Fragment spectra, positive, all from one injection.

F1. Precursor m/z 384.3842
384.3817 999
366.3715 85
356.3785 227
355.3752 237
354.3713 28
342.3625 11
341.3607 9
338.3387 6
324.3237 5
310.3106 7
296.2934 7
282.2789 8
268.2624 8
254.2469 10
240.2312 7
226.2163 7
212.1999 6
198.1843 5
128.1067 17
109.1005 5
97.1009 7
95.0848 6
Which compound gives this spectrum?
Tentative composition C24H50NO2+. Elutes at 30.9 min.

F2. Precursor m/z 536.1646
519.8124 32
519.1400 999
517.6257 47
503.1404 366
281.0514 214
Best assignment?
Likely siloxane background ion. This scan alone may not settle the call. Elutes at 31.0 min.

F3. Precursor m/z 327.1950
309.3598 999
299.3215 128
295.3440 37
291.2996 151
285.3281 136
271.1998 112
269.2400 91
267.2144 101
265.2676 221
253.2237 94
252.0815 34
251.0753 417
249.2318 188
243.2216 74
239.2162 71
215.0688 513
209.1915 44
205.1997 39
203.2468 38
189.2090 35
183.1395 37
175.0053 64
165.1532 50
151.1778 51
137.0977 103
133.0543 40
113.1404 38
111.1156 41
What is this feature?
Tentative composition C21H27O3+. Elutes at 31.0 min.

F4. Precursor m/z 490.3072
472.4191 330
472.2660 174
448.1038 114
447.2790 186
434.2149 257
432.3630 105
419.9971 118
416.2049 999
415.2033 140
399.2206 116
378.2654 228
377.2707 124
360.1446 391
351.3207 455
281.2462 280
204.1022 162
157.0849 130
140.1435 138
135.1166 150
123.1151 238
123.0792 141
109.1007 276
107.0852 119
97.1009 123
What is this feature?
Small ions: 140.1435 C9H18N+, 135.1166 C10H15+, 109.1007 C8H13+, 107.0852 C8H11+, 97.1009 C7H13+. Elutes at 31.1 min.

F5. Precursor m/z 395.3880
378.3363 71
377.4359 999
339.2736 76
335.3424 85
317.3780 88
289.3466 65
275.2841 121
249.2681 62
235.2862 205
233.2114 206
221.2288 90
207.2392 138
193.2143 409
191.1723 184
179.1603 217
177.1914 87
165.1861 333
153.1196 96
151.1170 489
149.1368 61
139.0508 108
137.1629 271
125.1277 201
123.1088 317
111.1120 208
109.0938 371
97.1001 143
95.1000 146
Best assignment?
The ion is C26H51O2+. This scan alone may not settle the call. Much of the strong signal is not assigned to this ion. Elutes at 31.4 min.

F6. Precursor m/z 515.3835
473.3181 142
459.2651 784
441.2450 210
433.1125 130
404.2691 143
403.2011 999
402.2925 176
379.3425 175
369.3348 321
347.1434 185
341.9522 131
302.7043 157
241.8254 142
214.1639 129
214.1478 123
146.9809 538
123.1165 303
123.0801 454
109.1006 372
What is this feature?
Small ions: 123.1165 C9H15+, 109.1006 C8H13+. Elutes at 31.4 min.

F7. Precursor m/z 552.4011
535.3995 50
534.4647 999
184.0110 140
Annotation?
Tentative composition C28H59NO7P+. Much of the strong signal is not assigned to this ion. Elutes at 31.4 min.

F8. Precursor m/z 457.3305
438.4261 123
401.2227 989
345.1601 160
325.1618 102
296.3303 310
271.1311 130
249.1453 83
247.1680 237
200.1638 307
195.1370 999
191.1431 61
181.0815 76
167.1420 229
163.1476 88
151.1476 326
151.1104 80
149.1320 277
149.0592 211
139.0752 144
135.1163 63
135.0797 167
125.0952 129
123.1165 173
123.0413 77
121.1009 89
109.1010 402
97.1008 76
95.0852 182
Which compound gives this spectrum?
Small ions: 163.1476 C12H19+, 151.1476 C11H19+, 149.1320 C11H17+, 135.1163 C10H15+, 123.1165 C9H15+, 121.1009 C9H13+, 109.1010 C8H13+, 97.1008 C7H13+, 95.0852 C7H11+. Elutes at 31.4 min.

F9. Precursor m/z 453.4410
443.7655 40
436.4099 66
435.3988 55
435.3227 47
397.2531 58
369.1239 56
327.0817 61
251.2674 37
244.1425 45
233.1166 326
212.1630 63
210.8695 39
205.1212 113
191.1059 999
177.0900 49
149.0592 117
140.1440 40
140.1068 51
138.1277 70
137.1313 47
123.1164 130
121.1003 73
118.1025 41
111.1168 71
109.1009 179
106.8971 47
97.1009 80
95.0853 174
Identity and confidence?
Small ions: 138.1277 C9H16N+, 123.1164 C9H15+, 111.1168 C8H15+, 109.1009 C8H13+, 97.1009 C7H13+, 95.0853 C7H11+. Elutes at 31.6 min.

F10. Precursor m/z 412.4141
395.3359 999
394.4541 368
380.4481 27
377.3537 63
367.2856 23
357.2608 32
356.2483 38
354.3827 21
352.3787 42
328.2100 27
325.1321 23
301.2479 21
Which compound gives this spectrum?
Tentative composition C26H54NO2+. This scan alone may not settle the call. Much of the strong signal is not assigned to this ion. Elutes at 31.7 min.

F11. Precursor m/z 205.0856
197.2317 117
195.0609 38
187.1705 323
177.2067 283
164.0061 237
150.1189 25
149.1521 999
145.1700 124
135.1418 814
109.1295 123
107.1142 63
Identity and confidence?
The ion is C12H13O3+. This scan alone may not settle the call. Much of the strong signal is not assigned to this ion. Elutes at 31.9 min.

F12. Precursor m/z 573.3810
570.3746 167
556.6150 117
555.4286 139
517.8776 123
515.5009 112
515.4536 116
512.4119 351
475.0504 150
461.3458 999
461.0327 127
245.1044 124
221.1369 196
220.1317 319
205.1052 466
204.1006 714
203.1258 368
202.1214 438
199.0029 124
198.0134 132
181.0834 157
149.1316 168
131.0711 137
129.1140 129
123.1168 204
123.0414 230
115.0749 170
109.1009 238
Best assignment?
Small ions: 123.1168 C9H15+, 109.1009 C8H13+. Elutes at 32.4 min.

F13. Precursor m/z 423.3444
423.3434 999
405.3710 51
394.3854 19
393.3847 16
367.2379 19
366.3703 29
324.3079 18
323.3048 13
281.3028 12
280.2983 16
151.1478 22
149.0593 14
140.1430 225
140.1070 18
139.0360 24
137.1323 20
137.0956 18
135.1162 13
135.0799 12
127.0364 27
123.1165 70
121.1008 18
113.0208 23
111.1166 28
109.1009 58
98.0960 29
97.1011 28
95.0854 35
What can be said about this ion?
Small ions: 151.1478 C11H19+, 140.1430 C9H18N+, 137.1323 C10H17+, 135.1162 C10H15+, 123.1165 C9H15+, 121.1008 C9H13+, 111.1166 C8H15+, 109.1009 C8H13+, 98.0960 C6H12N+, 97.1011 C7H13+, 95.0854 C7H11+. Elutes at 32.4 min.

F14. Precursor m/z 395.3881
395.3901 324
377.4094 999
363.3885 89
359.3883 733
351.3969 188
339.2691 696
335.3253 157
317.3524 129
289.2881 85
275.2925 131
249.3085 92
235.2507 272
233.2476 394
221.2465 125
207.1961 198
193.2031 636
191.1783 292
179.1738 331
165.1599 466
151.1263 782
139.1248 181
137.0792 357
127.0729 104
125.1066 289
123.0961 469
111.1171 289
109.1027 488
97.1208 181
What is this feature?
The ion is C26H51O2+. This scan alone may not settle the call. Much of the strong signal is not assigned to this ion. Elutes at 32.5 min.

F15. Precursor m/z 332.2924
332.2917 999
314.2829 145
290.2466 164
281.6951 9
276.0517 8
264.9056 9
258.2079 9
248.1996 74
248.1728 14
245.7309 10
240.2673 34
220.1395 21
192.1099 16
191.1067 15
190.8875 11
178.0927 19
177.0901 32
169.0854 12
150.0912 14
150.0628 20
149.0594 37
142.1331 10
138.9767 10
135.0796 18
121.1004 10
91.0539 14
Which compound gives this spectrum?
Tentative composition C20H39NNaO+. Another ion of the same compound would help confirm this. Elutes at 32.5 min.
Assigned peaks: 332.2917 = C20H39NNaO+ precursor; 314.2829 = C20H37NNa+ (H2O lost); 290.2466 = C17H33NNaO+ (C3H6 lost); 248.1996 = C14H27NNaO+ (C6H12 lost); 240.2673 = C16H34N+ (C4H5NaO lost); 121.1004 = C9H13+; 91.0539 = C7H7+

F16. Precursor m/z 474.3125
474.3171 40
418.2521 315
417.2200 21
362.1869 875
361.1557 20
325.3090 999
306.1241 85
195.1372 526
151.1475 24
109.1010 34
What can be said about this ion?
Mass differences fit C4H8 to 418.2521. Formula candidates: C28H45NO3P+ (92% of fragment height). Elutes at 32.6 min.

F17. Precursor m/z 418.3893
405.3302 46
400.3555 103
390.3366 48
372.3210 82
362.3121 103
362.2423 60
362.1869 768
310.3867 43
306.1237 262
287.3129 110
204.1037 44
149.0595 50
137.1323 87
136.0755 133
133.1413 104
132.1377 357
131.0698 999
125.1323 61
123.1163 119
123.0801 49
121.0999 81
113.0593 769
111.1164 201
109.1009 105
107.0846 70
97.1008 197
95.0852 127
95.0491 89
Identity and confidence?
Small ions: 137.1323 C10H17+, 132.1377 C7H18NO+, 125.1323 C9H17+, 123.1163 C9H15+, 111.1164 C8H15+, 109.1009 C8H13+, 97.1008 C7H13+, 95.0852 C7H11+. Elutes at 32.7 min.

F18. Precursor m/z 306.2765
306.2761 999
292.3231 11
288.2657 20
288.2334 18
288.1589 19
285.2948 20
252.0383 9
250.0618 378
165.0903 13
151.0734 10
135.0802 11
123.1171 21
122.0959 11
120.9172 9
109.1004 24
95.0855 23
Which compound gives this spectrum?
Tentative composition C18H37NNaO+. Another ion of the same compound would help confirm this. Elutes at 32.8 min.

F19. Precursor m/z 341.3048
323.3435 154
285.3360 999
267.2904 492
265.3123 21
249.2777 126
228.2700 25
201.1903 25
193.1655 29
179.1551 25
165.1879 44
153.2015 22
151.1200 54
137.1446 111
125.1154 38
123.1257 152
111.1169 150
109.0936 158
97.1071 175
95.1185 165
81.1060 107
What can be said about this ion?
The ion is C21H41O3+. This scan alone may not settle the call. Elutes at 32.9 min.

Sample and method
Organism or sample type: Homo sapiens
Acquired on: LTQ Orbitrap Velos
Preparation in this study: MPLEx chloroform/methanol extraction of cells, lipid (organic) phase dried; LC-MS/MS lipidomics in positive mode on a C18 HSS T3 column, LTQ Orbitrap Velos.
Run details: treatment: icMERS-CoV infection; material: primary lung fibroblasts; method: lipidomics LC-MS/MS, HSST3 column, positive mode; time: 36 h
Project: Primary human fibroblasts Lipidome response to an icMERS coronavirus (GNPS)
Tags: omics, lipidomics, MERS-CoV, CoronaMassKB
